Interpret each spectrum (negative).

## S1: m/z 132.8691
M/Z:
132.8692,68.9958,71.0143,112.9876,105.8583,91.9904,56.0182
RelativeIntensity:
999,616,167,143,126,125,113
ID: No annotation. The spectrum may be mixed. Elutes at 26.5 min. Energy setting: 53.

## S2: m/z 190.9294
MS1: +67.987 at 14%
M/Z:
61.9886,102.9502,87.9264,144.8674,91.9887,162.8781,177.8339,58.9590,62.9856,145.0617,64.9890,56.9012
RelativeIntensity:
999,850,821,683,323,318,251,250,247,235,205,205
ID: Likely inorganic or metal-containing ion. (p = 0.80). Elutes at 26.5 min. Energy setting: 53.

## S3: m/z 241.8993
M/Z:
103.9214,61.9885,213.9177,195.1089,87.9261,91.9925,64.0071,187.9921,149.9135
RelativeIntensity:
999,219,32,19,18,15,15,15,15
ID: Likely inorganic or metal-containing ion. (p = 0.80). Elutes at 26.6 min. Energy setting: 53.

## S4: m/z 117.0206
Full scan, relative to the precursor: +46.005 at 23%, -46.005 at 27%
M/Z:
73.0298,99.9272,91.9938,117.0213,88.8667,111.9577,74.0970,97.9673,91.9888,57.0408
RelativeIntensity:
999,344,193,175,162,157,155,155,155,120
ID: Losses from the precursor: CO2 to 73.0298. Small ions: 73.0298 C3H5O2-. Elutes at 26.6 min. Energy setting: 53.

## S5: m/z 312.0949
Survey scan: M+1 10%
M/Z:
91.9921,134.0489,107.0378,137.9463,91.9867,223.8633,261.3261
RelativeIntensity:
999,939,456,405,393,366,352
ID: Ion formula probably C11H14N5O6-. Some main peaks are unassigned, so the spectrum may be mixed. Elutes at 26.6 min. Energy setting: 53.

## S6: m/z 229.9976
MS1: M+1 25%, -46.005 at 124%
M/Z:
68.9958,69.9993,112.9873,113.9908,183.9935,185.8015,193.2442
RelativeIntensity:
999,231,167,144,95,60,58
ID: Ion formula probably C4H3F6O4-. What was isolated is the M+1 isotope of that ion. (p = 0.81). Elutes at 26.7 min. Energy setting: 53.

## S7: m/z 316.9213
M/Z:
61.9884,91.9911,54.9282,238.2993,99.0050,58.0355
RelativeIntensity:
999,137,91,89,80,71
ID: Ion formula probably C7H8ClO6P2S-. A better scan would help confirm this. Some main peaks are unassigned, so the spectrum may be mixed. Elutes at 26.7 min. Energy setting: 53.

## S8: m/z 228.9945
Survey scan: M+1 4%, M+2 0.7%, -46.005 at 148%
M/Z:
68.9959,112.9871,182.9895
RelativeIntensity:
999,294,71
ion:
CF3-,-,C3HF6O2-
ID: Ion formula probably C4H3F6O4-. (p = 0.84). Elutes at 26.7 min. Energy setting: 53.

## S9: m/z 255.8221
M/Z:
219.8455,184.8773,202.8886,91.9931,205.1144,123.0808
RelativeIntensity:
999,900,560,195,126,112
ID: Likely inorganic or metal-containing ion. (p = 0.80). Elutes at 26.7 min. Energy setting: 53.

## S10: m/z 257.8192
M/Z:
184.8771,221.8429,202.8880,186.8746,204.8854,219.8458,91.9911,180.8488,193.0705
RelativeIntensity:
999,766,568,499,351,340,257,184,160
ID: Likely inorganic or metal-containing ion. (p = 0.80). Elutes at 26.7 min. Energy setting: 53.

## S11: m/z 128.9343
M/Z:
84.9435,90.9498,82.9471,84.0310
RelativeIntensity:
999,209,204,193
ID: Likely inorganic or metal-containing ion. (p = 0.65) The spectrum may be mixed. Elutes at 26.7 min. Energy setting: 53.

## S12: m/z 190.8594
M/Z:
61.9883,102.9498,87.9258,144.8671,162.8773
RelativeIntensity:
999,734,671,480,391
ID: Likely inorganic or metal-containing ion. (p = 0.80) The spectrum may be mixed. Elutes at 26.7 min. Energy setting: 53.

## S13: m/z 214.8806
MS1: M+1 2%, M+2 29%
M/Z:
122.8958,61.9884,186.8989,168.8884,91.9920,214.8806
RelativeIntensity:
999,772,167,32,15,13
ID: Likely inorganic or metal-containing ion. (p = 0.80). Elutes at 26.8 min. Energy setting: 53.

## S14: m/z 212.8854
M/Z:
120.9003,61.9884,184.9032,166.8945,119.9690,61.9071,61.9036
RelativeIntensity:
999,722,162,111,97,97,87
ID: Likely inorganic or metal-containing ion. (p = 0.80). Elutes at 26.8 min. Energy setting: 53.

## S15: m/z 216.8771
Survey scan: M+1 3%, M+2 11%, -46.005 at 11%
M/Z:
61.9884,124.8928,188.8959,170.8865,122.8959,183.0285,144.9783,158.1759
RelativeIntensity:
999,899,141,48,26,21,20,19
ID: Likely inorganic or metal-containing ion. (p = 0.80). Elutes at 26.9 min. Energy setting: 53.

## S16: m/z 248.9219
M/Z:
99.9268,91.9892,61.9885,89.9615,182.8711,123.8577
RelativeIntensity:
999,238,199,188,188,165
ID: Likely inorganic or metal-containing ion. A better scan would help confirm this. (p = 0.78). Elutes at 26.9 min. Energy setting: 53.

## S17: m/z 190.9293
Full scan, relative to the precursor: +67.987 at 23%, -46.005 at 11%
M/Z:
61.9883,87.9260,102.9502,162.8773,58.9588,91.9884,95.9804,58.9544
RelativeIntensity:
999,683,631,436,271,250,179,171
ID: Likely inorganic or metal-containing ion. (p = 0.80). Elutes at 26.9 min. Energy setting: 53.

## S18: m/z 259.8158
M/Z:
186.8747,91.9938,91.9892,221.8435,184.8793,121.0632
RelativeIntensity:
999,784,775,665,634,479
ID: Likely inorganic or metal-containing ion. A better scan would help confirm this. (p = 0.78). Elutes at 27.0 min. Energy setting: 53.

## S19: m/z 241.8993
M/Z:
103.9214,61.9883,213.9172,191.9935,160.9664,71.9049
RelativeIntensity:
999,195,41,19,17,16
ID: Likely inorganic or metal-containing ion. (p = 0.80). Elutes at 27.0 min. Energy setting: 53.

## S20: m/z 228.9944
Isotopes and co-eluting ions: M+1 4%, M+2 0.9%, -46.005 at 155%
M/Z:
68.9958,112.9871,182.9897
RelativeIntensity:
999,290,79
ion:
CF3-,-,C3HF6O2-
ID: Ion formula probably C4H3F6O4-. (p = 0.84). Elutes at 27.1 min. Energy setting: 53.

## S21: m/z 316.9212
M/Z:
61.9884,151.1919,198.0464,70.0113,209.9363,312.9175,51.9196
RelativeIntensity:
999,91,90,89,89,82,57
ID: Ion formula probably C7H8ClO6P2S-. A better scan would help confirm this. Some main peaks are unassigned, so the spectrum may be mixed. Elutes at 27.1 min. Energy setting: 53.

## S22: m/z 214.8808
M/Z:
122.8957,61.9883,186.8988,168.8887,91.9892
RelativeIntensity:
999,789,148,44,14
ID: Likely inorganic or metal-containing ion. (p = 0.80). Elutes at 27.2 min. Energy setting: 53.

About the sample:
Acquired on: Thermo Q Exactive Orbitrap
Study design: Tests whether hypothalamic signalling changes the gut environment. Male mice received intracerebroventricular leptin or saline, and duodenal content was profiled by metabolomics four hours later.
Run type: pooled QC
Sample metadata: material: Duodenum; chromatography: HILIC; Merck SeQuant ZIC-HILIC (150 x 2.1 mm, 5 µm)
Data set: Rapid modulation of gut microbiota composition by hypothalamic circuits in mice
